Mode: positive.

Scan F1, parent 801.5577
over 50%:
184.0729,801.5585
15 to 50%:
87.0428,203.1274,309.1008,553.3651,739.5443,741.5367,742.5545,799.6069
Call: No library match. No formula scored well. Precursor loses C2H4O2 to 741.5367. Fragments with one fitting formula: 87.0428 C4H7O2+. Eluted at 639 s.

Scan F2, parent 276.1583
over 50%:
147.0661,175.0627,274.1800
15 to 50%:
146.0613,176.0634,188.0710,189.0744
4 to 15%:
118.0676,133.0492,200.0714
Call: Best ion formula, uncertain: C16H22NO3+. Some main peaks are unassigned, so the spectrum may be mixed. Eluted at 643 s.

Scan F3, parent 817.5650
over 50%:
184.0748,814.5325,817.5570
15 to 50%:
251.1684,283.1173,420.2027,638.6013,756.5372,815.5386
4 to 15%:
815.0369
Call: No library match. No formula scored well. Eluted at 644 s.

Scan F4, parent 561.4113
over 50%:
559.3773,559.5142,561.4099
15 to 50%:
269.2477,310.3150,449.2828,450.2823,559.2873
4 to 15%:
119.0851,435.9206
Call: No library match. No formula scored well. Eluted at 678 s.

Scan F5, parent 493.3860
over 50%:
381.2608 [C20H38NaO5+ loss of C8H16],493.3862 [C28H54NaO5+ (precursor)]
15 to 50%:
264.2694,269.1366,271.1428,382.2612
4 to 15%:
223.1320,244.9291,258.1481,434.3034
Call: Ion C28H54NaO5+, likely [M+Na]+ of C28H54O5; structure open. This scan alone may not settle the call. Eluted at 679 s.
Ranked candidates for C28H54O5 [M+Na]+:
  2-ethylhexyl 6-[6-(2-ethylhexoxy)-6-oxohexoxy]hexanoate, CCCCC(CC)COC(=O)CCCCCOCCCCCC(=O)OCC(CC)CCCC, p=17%
  something else, p=83%

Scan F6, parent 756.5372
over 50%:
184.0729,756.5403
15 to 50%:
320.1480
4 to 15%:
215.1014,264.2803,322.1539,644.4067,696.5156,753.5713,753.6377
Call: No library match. No formula scored well. Precursor loses C2H4O2 to 696.5156. Eluted at 688 s.

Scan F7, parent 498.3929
over 50%:
260.1641 [C16H22NO2+]
4 to 15%:
159.0653,162.0576,231.2627,261.1659,262.1694,288.1969 [C18H26NO2+],357.1846,405.1727,496.3956
Call: Best ion formula, uncertain: C32H52NO3+. Eluted at 688 s.

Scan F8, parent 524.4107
over 50%:
260.1653 [C16H22NO2+]
15 to 50%:
261.1678,288.1938 [C18H26NO2+],289.1991,522.5920
4 to 15%:
124.9318,211.8774,258.1504 [C16H20NO2+],268.2538,459.1996
Call: Best ion formula, uncertain: C34H54NO3+. Eluted at 689 s.

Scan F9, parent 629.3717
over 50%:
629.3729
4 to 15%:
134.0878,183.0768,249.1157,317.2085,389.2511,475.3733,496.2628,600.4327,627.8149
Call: Best ion formula, uncertain: C37H49N4O5+. Eluted at 690 s.

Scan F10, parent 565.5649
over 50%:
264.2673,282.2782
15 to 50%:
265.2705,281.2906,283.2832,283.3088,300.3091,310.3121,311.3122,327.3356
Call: Best ion formula, uncertain: C36H73N2O2+. This scan alone may not settle the call. Eluted at 700 s.

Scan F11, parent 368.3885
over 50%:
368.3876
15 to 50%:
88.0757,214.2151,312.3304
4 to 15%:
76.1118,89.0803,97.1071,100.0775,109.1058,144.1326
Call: Best ion formula, uncertain: C24H50NO+. Eluted at 705 s.

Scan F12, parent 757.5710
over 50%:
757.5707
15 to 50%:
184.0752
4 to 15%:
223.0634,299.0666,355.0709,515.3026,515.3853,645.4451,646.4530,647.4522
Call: Best ion formula, uncertain: C45H78N2O5P+. This scan alone may not settle the call. Eluted at 710 s.

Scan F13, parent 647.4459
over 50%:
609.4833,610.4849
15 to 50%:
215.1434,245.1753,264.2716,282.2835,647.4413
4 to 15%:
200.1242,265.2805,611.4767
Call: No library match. No formula scored well. Eluted at 730 s.

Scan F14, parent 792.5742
over 50%:
789.5458,790.5719
15 to 50%:
135.1141,145.1223 [C8H17O2+],161.0824,279.0847,618.4389 [C29H65NO10P+ loss of C13H18],619.4399,727.5547 [C38H80O10P+ loss of C4H3N],792.5786
Call: Best ion formula, uncertain: C42H83NO10P+. Eluted at 738 s.

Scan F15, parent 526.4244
over 50%:
260.1644 [C16H22NO2+],288.1966 [C18H26NO2+]
15 to 50%:
261.1696,289.1995
4 to 15%:
159.0728,172.0796,261.2000,266.2780,276.1972 [C17H26NO2+],283.2754
Call: Best ion formula, uncertain: C34H56NO3+. This scan alone may not settle the call. Eluted at 767 s.

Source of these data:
Study organism: Homo sapiens
Mass spectrometer: maXis
Preparation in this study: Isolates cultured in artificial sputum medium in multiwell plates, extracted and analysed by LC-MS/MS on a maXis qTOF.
Medium: artificial sputum medium
Material: culture
Study: CF Strains ASM Media
